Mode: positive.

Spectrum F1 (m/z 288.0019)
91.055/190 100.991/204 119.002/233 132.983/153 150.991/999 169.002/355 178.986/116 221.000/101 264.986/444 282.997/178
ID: Probably not a sample metabolite as such: calcium adduct ion, CaC9H9N2O5Na+. Elutes at 93 s.

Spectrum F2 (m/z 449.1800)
85.029/647(C4H5O2+) 91.055/999(C7H7+) 97.029/437(C5H5O2+) 127.039/224(C6H7O3+) 145.050/450(C6H9O4+) 155.072/190 224.055/281 273.028/138 287.055/157(C15H11O6+ (loss of C8H18O3)) 433.208/170
ID: Best ion formula, uncertain: C23H29O9+. Elutes at 97 s.

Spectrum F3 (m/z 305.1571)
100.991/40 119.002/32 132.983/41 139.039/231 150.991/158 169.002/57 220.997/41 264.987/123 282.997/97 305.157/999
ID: Ion formula C12H26NaO7+; adduct and structure open. This ion alone may not settle the call. Elutes at 98 s.

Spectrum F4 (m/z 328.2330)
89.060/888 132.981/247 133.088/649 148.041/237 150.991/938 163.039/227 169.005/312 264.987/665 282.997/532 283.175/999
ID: Best ion formula, uncertain: C14H34NO7+. Elutes at 98 s.

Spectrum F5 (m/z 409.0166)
133.103/67 145.030/80 163.041/709 185.045/189(C8H9O5+) 203.053/368 229.122/92 230.046/61 237.010/62 246.989/64 248.053/999(C9H12O8+•)
ID: Best ion formula, uncertain: C15H14KO11+. This ion alone may not settle the call. Elutes at 102 s.

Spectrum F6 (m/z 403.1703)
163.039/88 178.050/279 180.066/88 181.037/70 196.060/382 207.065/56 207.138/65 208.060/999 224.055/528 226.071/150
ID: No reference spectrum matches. Formula candidates: C17H27N2O9+ (91% of fragment height). Elutes at 104 s.

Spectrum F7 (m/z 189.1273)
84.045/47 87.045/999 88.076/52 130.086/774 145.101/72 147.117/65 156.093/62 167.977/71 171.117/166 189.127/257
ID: Best ion formula, uncertain: C13H17O+. May be an in-source fragment. Much of the strong signal is not assigned to this ion. Elutes at 106 s.

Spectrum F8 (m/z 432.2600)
149.096/267(C10H13O+) 155.070/999(C8H11O3+) 173.081/224(C8H13O4+) 207.141/308 208.060/995(C10H10NO4+) 209.154/697(C13H21O2+) 224.055/273(C10H10NO5+) 226.071/248(C10H12NO5+) 227.164/181(C13H23O3+) 237.112/390(C13H17O4+ (loss of C8H21NO4))
ID: Best ion formula, uncertain: C21H38NO8+. Elutes at 107 s.

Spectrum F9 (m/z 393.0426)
145.028/63(C9H5O2+) 149.023/81(C8H5O3+) 163.039/591(C9H7O3+) 164.042/63 166.050/80 185.021/144(C9H6NaO3+) 194.045/52 195.048/70 231.011/999(C6H8NaO8+ (loss of C9H6O3)) 232.014/95
ID: Tentatively 2-O-Caffeoylhydroxycitric acid, O=C(O)CC(O)(C(=O)O)C(OC(=O)C=Cc1ccc(O)c(O)c1)C(=O)O (C15H14O11, [M+Na]+). Elutes at 108 s.
Structure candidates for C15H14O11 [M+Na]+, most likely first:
- 2-O-Caffeoylhydroxycitric acid, O=C(O)CC(O)(C(=O)O)C(OC(=O)C=Cc1ccc(O)c(O)c1)C(=O)O 0.58
- none of these 0.42

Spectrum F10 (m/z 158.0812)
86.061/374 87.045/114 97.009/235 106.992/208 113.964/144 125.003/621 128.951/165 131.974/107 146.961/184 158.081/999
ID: Ion formula C7H12NO3+; adduct and structure open. This ion alone may not settle the call. Much of the strong signal is not assigned to this ion. Elutes at 109 s.

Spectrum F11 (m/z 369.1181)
89.039/12 117.034/42(C8H5O+) 145.028/351(C9H5O2+) 146.032/40 149.060/18 163.039/18 177.055/999(C10H9O3+ (loss of C7H12O6)) 178.058/133 207.065/17
ID: Tentatively 3-O-Feruloylquinic acid, COc1cc(C=CC(=O)OC2CC(O)(C(=O)O)CC(O)C2O)ccc1O (C17H20O9, [M+H]+). Class: Organooxygen compounds. Elutes at 109 s.
Structure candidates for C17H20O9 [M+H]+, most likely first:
- 3-O-Feruloylquinic acid, COc1cc(C=CC(=O)OC2CC(O)(C(=O)O)CC(O)C2O)ccc1O 0.68
- COc1ccc(C=CC(=O)OC2CC(O)(C(=O)O)CC(O)C2O)cc1O 0.08
- 4-Feruloylquinic acid, COc1cc(C=CC(=O)OC2C(O)CC(O)(C(=O)O)CC2O)ccc1O 0.04
- none of these 0.20

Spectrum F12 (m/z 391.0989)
145.028/200(C9H5O2+) 149.023/736(C8H5O3+) 163.039/271(C9H7O3+) 166.050/840 177.055/472(C10H9O3+) 194.045/999 212.055/254 215.053/204(C7H12NaO6+ (loss of C10H8O3)) 231.011/327(C6H8NaO8+ (loss of C11H12O)) 391.100/374(C17H20NaO9+ (precursor))
ID: Ion formula C17H20NaO9+; adduct and structure open. Elutes at 110 s.

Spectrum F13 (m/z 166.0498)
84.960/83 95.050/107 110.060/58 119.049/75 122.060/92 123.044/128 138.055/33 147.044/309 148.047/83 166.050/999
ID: Ion formula C8H8NO3+; adduct and structure open. May be an in-source fragment. Elutes at 111 s.

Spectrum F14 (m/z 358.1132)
85.029/26 127.039/13 150.055/205(C8H8NO2+) 151.058/20 163.039/27 178.050/999(C9H8NO3+ (loss of C6H12O6)) 179.053/129 179.109/11 196.060/72(C9H10NO4+ (loss of C6H10O5)) 197.117/34
ID: [M+H]+ of C15H19NO9; probably HMBOA + O-Hex, COc1ccc2c(c1)OC(OC1OC(CO)C(O)C(O)C1O)C(=O)N2 or a near isomer. Elutes at 112 s.
Structure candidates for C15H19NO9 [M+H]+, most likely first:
- HMBOA + O-Hex, COc1ccc2c(c1)OC(OC1OC(CO)C(O)C(O)C1O)C(=O)N2 0.75
- COc1ccc2c(c1)OC(C1OC(CO)C(O)C(O)C1O)C(=O)N2O 0.03
- none of these 0.22

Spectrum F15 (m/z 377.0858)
147.044/543(C9H7O2+) 163.039/118(C9H7O3+) 166.052/100 169.026/464(C9H6NaO2+) 178.050/405 179.053/355 215.052/137(C7H12NaO6+ (loss of C9H6O3)) 231.011/999(C6H8NaO8+ (loss of C10H10O)) 232.015/112 377.085/599(C16H18NaO9+ (precursor))
ID: Tentatively Chlorogenic Acid, O=C(C=Cc1ccc(O)c(O)c1)OC1CC(O)(C(=O)O)CC(O)C1O (C16H18O9, [M+Na]+). Class: Organooxygen compounds. Elutes at 112 s.
Structure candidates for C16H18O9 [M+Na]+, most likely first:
- Chlorogenic Acid, O=C(C=Cc1ccc(O)c(O)c1)OC1CC(O)(C(=O)O)CC(O)C1O 0.59
- Cryptochlorogenic acid, O=C(C=Cc1ccc(O)c(O)c1)OC1C(O)CC(O)(C(=O)O)CC1O 0.09
- 1-Caffeoylquinic acid, O=C(C=Cc1ccc(O)c(O)c1)OC1(C(=O)O)CC(O)C(O)C(O)C1 0.03
- none of these 0.29

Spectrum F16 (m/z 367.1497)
117.034/29 145.028/289(C9H5O2+) 175.039/23 177.055/999(C10H9O3+ (loss of C7H14N2O4)) 207.065/58(C11H11O4+ (loss of C6H12N2O3)) 271.108/108(C15H15N2O3+ (loss of C2H8O4)) 287.102/29 299.102/32 317.113/28 335.124/35
ID: Likely formula C17H22N2O7 ([M+H]+, ion C17H23N2O7+). Elutes at 112 s.

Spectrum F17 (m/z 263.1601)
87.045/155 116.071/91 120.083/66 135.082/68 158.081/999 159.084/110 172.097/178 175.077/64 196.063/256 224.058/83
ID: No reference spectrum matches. Formula candidates: C11H23N2O5+ (37% of fragment height). Mass differences fit C3H9NO2 to 172.097. Fragments with one fitting formula: 172.097 C8H14NO3+, 158.081 C7H12NO3+, 116.071 C5H10NO2+, 87.045 C4H7O2+. Elutes at 113 s.

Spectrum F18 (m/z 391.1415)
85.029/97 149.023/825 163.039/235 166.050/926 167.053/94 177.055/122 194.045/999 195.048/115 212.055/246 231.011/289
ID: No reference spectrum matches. No formula scored well. Fragments with one fitting formula: 85.029 C4H5O2+. Elutes at 113 s.

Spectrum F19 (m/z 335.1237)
163.039/227(C9H7O3+ (loss of C7H12N2O3)) 229.097/225(C13H13N2O2+ (loss of C3H6O4)) 243.113/293(C14H15N2O2+ (loss of C2H4O4)) 245.092/231(C13H13N2O3+ (loss of C3H6O3)) 271.108/999(C15H15N2O3+ (loss of CH2O2 + H2O)) 272.111/201 281.092/156(C16H13N2O3+ (loss of 3 H2O)) 287.103/274(C15H15N2O4+ (loss of CH4O2)) 299.103/231(C16H15N2O4+ (loss of 2 H2O)) 317.113/130(C16H17N2O5+ (loss of H2O))
ID: Likely formula C16H18N2O6 ([M+H]+, ion C16H19N2O6+). Elutes at 113 s.

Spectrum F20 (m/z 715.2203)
150.055/98(C8H8NO2+) 178.050/999(C9H8NO3+) 179.053/108 196.060/279(C9H10NO4+) 197.064/30
ID: Best ion formula, uncertain: C30H39N2O18+. Elutes at 117 s.
Structure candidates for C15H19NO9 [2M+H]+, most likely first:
- HMBOA + O-Hex, COc1ccc2c(c1)OC(OC1OC(CO)C(O)C(O)C1O)C(=O)N2 0.30
- COc1ccc2c(c1)OC(C1OC(CO)C(O)C(O)C1O)C(=O)N2O 0.03
- CON1C(=O)C(OC2OC(CO)C(O)C(O)C2O)Oc2ccccc21 0.03
- none of these 0.64

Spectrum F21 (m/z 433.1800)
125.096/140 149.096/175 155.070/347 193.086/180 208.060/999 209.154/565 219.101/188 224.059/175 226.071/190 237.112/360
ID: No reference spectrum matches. Formula candidates: C22H29N2O5S+ (100% of fragment height). Fragments with one fitting formula: 155.070 C8H11O3+, 149.096 C10H13O+, 125.096 C8H13O+. Elutes at 117 s.

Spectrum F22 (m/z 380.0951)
127.039/6 185.042/68(C6H10NaO5+ (loss of C9H9NO4)) 200.032/19(C9H7NNaO3+ (loss of C6H12O6)) 203.053/7(C6H12NaO6+ (loss of C9H7NO3)) 218.042/168(C9H9NNaO4+ (loss of C6H10O5)) 219.045/19 271.107/10 380.095/999(C15H19NNaO9+ (precursor))
ID: [M+Na]+ of C15H19NO9; probably HMBOA + O-Hex, COc1ccc2c(c1)OC(OC1OC(CO)C(O)C(O)C1O)C(=O)N2 or a near isomer. Elutes at 118 s.
Structure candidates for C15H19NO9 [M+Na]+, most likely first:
- HMBOA + O-Hex, COc1ccc2c(c1)OC(OC1OC(CO)C(O)C(O)C1O)C(=O)N2 0.70
- cyclo-dopa 5-O-glucoside, O=C(O)C1Cc2cc(OC3OC(CO)C(O)C(O)C3O)c(O)cc2N1 0.08
- O=C1Nc2ccc(CO)cc2OC1OC1OC(CO)C(O)C(O)C1O 0.03
- none of these 0.19

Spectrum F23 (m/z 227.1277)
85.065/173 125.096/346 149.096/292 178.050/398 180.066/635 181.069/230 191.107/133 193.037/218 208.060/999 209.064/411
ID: Likely formula C12H18O4 ([M+H]+, ion C12H19O4+). Much of the strong signal is not assigned to this ion. Elutes at 119 s.

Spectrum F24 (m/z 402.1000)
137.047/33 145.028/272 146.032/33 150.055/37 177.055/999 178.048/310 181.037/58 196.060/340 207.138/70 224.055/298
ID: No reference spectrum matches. Formula candidates: C20H20NO6S+ (92% of fragment height); C14H21NNaO11+ (92% of fragment height). If right, neutral C20H19NO6S, [M+H]+. Under C20H20NO6S+: main product ions: 224.055 C10H10NO5+, 196.060 C9H10NO4+, 177.055 C10H9O3+, 145.028 C9H5O2+. Elutes at 119 s.

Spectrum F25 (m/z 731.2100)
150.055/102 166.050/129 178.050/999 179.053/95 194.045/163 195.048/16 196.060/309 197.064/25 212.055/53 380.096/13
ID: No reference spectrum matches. Formula candidates: C25H39N4O21+ (96% of fragment height). Elutes at 121 s.

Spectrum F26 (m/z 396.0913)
161.047/34 169.047/40 177.055/35 185.042/999(C6H10NaO5+) 186.049/94 203.052/183(C6H12NaO6+ (loss of C9H7NO4)) 231.047/442(C7H12NaO7+ (loss of C8H7NO3)) 232.051/42 379.087/43 396.092/129(C15H19NNaO10+ (precursor))
ID: [M+Na]+ of C15H19NO10; probably DIMBOA + O-Hex, COc1ccc2c(c1)OC(OC1OC(CO)C(O)C(O)C1O)C(=O)N2O or a near isomer. Elutes at 121 s.
Structure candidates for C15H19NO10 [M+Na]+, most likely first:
- DIMBOA + O-Hex, COc1ccc2c(c1)OC(OC1OC(CO)C(O)C(O)C1O)C(=O)N2O 0.84
- none of these 0.16

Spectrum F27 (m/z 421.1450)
137.047/69 153.054/67(C8H9O3+) 179.058/29 181.037/154(C8H7NO4+•) 196.060/666(C9H10NO4+) 197.064/81 224.055/999(C10H10NO5+ (loss of C6H15NO6)) 225.059/148 242.066/163(C10H12NO6+ (loss of C6H13NO5)) 243.069/25
ID: [M+NH4]+ of C16H21NO11; probably COc1ccc2c(c1OC)OC(OC1OC(CO)C(O)C(O)C1O)C(=O)N2O or a near isomer. Elutes at 122 s.
Structure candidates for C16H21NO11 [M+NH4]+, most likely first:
- COc1ccc2c(c1OC)OC(OC1OC(CO)C(O)C(O)C1O)C(=O)N2O 0.72
- none of these 0.28

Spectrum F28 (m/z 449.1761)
155.070/113(C8H11O3+) 181.037/92 196.060/453(C9H10NO4+) 224.055/999(C10H10NO5+) 225.059/142 242.066/205(C10H12NO6+) 299.055/227 329.065/150 353.065/99 433.206/90
ID: Likely formula C18H25NO11 ([M+NH4]+, ion C18H29N2O11+). Elutes at 123 s.

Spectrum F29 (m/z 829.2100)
185.042/526(C6H10NaO5+) 186.046/39 191.055/116(C7H11O6+) 203.052/124(C6H12NaO6+) 218.041/28 231.047/309(C7H12NaO7+) 232.051/23 409.098/24 426.100/999(C16H21NNaO11+) 427.103/200
ID: Best ion formula, uncertain: C32H42N2NaO22+. Elutes at 124 s.

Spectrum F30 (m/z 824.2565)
137.047/26 153.054/46(C8H9O3+) 168.065/18 181.037/112(C8H7NO4+•) 196.060/629(C9H10NO4+) 197.064/68 224.055/999(C10H10NO5+) 225.059/139 242.066/539(C10H12NO6+) 243.069/63
ID: Likely formula C16H21NO11 ([2M+NH4]+, ion C32H46N3O22+). This ion alone may not settle the call. Elutes at 124 s.

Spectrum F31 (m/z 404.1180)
137.047/130(C7H7NO2+•) 153.054/99(C8H9O3+) 179.058/60 181.037/213(C8H7NO4+•) 196.060/767(C9H10NO4+) 197.064/85 208.060/266(C10H10NO4+ (loss of C6H12O7)) 224.055/999(C10H10NO5+ (loss of C6H12O6)) 225.059/147 242.065/49(C10H12NO6+ (loss of C6H10O5))
ID: Tentatively COc1ccc2c(c1OC)OC(OC1OC(CO)C(O)C(O)C1O)C(=O)N2O or a related isomer (C16H21NO11, [M+H]+). Elutes at 124 s.
Structure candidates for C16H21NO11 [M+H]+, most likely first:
- COc1ccc2c(c1OC)OC(OC1OC(CO)C(O)C(O)C1O)C(=O)N2O 0.57
- COc1cc2c(cc1OC)N(O)C(=O)C(OC1OC(CO)C(O)C(O)C1O)O2 (in silico) 0.03
- none of these 0.40

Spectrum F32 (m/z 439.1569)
177.057/34 199.135/21 203.052/340(C6H12NaO6+) 204.059/24 231.051/33 421.067/31 421.147/999(C19H26NaO9+ (loss of H2O)) 422.150/292 423.156/43 439.156/481(C19H28NaO10+ (precursor))
ID: Best ion formula, uncertain: C19H28NaO10+. Elutes at 126 s.

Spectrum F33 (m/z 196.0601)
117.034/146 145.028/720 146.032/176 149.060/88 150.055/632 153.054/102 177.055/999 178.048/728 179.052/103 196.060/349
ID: Best ion formula, uncertain: C9H10NO4+. Elutes at 127 s.

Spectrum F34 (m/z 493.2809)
98.097/104(C6H12N+) 119.049/112(C8H7O+) 120.057/69(C8H8O+•) 155.118/234(C8H15N2O+) 229.202/112(C11H25N4O+) 251.070/148(C16H11O3+) 265.086/370(C17H13O3+) 266.089/76 464.254/79(C27H34N3O4+ (loss of CH3N)) 493.280/999(C28H37N4O4+ (precursor))
ID: Tentatively O=C1C2c3cc(ccc3OC2c2ccc(O)cc2)C2CC(O)=NCCCN1CCCCNCCCN2 or a related isomer (C28H36N4O4, [M+H]+). Class: 2-arylbenzofuran flavonoids. Elutes at 128 s.
Structure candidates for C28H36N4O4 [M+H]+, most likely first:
- O=C1C2c3cc(ccc3OC2c2ccc(O)cc2)C2CC(O)=NCCCN1CCCCNCCCN2 0.35
- O=C1CC2NCCCNCCCCN(CCCN1)C(=O)C=Cc1ccc(O)c(c1)Oc1ccc2cc1 0.12
- O=C1CC2NCCCNCCCCN(CCCN1)C(=O)C1c3c(cccc32)OC1c1ccc(O)cc1 0.11
- O=C1CC2NCCCCNCCCN(CCCN1)C(=O)C1c3cc2ccc3OC1c1ccc(O)cc1 0.06
- none of these 0.36

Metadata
Species: Zea mays
Mass spectrometer: Q-Exactive
Study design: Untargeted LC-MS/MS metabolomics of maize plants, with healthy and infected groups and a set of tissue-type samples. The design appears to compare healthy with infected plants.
Health: infected
Method: Q-Exactive LC-MS/MS
Data set: 3D-Maize I
